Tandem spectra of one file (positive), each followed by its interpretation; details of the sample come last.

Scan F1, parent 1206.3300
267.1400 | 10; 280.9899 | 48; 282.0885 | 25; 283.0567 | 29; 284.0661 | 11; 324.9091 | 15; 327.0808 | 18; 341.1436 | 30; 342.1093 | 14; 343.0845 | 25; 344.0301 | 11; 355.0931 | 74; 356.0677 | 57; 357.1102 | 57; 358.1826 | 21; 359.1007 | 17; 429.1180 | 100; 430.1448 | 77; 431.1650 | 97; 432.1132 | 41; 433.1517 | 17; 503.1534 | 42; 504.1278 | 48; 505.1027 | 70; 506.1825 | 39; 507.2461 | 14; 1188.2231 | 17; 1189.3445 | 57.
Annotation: Reads as siloxane background ion. This scan alone may not settle the call. (p = 0.93). tR 1552 s.

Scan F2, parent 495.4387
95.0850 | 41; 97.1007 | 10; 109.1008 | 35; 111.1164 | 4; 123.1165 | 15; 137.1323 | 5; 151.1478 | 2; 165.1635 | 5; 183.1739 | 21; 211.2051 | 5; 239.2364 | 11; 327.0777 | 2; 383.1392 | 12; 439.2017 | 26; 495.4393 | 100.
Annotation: Best ion formula, uncertain: C31H59O4+. tR 1560 s.
Annotated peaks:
495.4393 C31H59O4+ precursor
239.2364 C16H31O+
211.2051 C14H27O+
183.1739 C12H23O+
165.1635 C12H21+
151.1478 C11H19+
137.1323 C10H17+
123.1165 C9H15+
111.1164 C8H15+
109.1008 C8H13+
97.1007 C7H13+
95.0850 C7H11+

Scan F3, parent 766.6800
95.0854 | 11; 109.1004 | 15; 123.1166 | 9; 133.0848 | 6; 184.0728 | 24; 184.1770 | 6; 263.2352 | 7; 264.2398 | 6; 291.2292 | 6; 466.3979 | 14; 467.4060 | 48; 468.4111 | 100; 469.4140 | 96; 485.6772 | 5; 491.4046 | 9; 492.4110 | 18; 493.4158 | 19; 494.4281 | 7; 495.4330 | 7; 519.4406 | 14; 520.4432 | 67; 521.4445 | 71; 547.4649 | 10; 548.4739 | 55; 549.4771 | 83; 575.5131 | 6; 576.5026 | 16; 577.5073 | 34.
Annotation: Ion formula C47H90NO6+; adduct and structure open. What was isolated is the M+2 isotope of that ion. tR 1566 s.

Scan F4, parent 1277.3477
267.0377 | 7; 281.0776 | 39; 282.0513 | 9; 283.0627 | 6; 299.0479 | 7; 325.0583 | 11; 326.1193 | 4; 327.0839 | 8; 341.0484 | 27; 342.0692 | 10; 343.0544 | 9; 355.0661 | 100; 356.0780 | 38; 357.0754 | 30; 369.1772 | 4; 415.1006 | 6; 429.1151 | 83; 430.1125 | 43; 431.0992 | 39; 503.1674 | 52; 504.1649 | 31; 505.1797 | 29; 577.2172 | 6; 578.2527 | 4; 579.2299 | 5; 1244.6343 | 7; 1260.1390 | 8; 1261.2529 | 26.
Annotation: Reads as siloxane background ion. This scan alone may not settle the call. (p = 0.93). tR 1569 s.

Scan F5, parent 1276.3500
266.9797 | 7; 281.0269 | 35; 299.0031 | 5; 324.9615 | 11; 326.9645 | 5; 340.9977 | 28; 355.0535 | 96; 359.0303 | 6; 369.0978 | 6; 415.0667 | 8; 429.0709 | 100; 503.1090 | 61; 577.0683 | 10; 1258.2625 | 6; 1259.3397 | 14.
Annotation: Reads as siloxane background ion. This scan alone may not settle the call. (p = 0.93). tR 1569 s.

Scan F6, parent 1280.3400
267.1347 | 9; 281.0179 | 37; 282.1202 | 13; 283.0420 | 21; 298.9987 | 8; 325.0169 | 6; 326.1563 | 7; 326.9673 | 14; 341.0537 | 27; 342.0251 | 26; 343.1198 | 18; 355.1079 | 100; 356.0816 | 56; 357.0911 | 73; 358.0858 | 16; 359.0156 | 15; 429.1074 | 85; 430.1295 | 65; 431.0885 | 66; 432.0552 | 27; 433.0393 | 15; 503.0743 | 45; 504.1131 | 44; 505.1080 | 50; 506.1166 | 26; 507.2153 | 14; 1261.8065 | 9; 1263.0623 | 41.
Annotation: Reads as siloxane background ion. This scan alone may not settle the call. (p = 0.86). tR 1571 s.

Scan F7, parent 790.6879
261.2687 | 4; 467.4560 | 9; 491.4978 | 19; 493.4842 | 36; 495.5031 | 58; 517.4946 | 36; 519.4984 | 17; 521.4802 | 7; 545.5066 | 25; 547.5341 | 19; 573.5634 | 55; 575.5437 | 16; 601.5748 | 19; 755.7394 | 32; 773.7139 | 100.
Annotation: Ion formula C49H92NO6+; adduct and structure open. This scan alone may not settle the call. tR 1575 s.

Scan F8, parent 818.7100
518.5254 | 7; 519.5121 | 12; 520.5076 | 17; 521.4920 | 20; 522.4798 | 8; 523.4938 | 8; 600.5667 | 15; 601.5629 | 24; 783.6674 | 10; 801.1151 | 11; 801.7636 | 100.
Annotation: Best ion formula, uncertain: C51H94NO6+. What was isolated is the M+2 isotope of that ion. tR 1576 s.

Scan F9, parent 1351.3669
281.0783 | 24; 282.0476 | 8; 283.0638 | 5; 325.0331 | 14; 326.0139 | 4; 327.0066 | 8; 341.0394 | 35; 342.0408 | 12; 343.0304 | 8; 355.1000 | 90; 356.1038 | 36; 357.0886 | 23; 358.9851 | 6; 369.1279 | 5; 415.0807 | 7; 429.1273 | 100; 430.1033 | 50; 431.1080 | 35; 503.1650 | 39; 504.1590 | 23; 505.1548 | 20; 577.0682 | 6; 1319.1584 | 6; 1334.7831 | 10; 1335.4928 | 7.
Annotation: Reads as siloxane background ion. This scan alone may not settle the call. (p = 0.93). tR 1585 s.

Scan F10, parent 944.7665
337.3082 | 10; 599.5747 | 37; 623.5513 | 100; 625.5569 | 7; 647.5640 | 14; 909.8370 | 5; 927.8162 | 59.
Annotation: Likely formula C61H98O6 ([M+NH4]+, ion C61H102NO6+). Class: Glycerolipids. This scan alone may not settle the call. (p = 0.92). tR 1595 s.
Annotated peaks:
647.5640 C44H73NO2+•
623.5513 C46H71+
599.5747 C41H75O2+
337.3082 C22H41O2+

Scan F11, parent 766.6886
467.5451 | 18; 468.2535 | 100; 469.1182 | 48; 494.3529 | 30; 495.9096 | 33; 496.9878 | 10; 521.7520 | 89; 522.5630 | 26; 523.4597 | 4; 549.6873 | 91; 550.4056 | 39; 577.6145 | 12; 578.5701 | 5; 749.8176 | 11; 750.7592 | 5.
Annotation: Ion formula C47H92NO6+; adduct and structure open. This scan alone may not settle the call. Some main peaks are unassigned, so the spectrum may be mixed. tR 1596 s.

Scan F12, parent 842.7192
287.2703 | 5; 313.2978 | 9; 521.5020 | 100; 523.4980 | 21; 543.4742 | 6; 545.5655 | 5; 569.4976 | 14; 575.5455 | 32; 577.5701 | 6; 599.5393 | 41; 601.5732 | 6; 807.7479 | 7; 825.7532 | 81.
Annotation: Best ion formula, uncertain: C53H96NO6+. tR 1602 s.

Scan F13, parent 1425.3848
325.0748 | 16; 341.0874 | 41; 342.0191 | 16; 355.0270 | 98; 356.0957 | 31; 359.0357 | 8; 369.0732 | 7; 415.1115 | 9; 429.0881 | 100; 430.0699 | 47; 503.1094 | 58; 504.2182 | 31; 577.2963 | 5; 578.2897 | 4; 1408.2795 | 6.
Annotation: Reads as siloxane background ion. This scan alone may not settle the call. (p = 0.93). tR 1603 s.

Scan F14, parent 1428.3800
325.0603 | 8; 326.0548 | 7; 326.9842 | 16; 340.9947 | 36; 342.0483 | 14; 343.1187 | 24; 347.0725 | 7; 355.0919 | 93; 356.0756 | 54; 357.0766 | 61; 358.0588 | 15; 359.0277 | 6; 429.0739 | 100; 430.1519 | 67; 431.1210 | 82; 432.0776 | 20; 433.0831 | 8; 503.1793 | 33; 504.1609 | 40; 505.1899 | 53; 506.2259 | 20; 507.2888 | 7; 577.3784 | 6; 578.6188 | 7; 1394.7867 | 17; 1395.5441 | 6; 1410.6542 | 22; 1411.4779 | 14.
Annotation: Reads as siloxane background ion. This scan alone may not settle the call. (p = 0.92). tR 1605 s.

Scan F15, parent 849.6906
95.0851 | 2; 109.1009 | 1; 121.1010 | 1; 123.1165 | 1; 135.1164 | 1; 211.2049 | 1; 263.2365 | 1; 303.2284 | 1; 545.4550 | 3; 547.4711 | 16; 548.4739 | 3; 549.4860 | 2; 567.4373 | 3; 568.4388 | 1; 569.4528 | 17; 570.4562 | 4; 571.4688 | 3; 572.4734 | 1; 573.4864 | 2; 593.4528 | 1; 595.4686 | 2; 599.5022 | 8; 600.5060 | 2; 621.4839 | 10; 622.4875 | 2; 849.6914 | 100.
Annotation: Best ion formula, uncertain: C53H94NaO6+. tR 1610 s.
Annotated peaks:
849.6914 C53H94NaO6+ precursor
621.4839 C39H66NaO4+
599.5022 C39H67O4+
593.4528 C37H62NaO4+
573.4864 C37H65O4+
547.4711 C35H63O4+
545.4550 C35H61O4+
303.2284 C18H32NaO2+
263.2365 C18H31O+
211.2049 C14H27O+
135.1164 C10H15+
123.1165 C9H15+
121.1010 C9H13+
109.1009 C8H13+
95.0851 C7H11+

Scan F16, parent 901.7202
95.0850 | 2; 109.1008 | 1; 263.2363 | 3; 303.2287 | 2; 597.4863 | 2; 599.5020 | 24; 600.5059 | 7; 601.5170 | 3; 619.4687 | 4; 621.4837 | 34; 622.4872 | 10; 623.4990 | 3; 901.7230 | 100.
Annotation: Best ion formula, uncertain: C57H98NaO6+. tR 1614 s.
Annotated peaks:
901.7230 C57H98NaO6+ precursor
599.5020 C39H67O4+
597.4863 C39H65O4+
303.2287 C18H32NaO2+
263.2363 C18H31O+
109.1008 C8H13+
95.0850 C7H11+

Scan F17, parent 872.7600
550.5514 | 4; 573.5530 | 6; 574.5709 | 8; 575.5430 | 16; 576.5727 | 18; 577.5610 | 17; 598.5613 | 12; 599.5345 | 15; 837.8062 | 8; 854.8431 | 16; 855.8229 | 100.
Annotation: Best ion formula, uncertain: C55H100NO6+. What was isolated is the M+2 isotope of that ion. tR 1624 s.

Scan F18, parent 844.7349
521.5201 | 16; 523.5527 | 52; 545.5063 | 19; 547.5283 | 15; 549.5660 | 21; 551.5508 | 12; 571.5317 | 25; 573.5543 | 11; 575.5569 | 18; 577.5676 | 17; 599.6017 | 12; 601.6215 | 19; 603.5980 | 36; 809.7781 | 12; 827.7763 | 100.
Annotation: Best ion formula, uncertain: C53H98NO6+. tR 1624 s.

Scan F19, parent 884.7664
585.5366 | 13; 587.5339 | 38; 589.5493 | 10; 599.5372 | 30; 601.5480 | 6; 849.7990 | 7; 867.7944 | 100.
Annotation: Best ion formula, uncertain: C56H102NO6+. This scan alone may not settle the call. Some main peaks are unassigned, so the spectrum may be mixed. tR 1627 s.

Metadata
Source: Homo sapiens
Acquired on: LTQ Velos ETD
Study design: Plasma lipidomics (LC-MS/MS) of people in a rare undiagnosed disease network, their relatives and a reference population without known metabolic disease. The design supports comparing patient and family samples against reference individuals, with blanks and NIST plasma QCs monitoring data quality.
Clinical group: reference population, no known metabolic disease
Method: LC-MS/MS lipidomics positive mode
Material: blood plasma
Study: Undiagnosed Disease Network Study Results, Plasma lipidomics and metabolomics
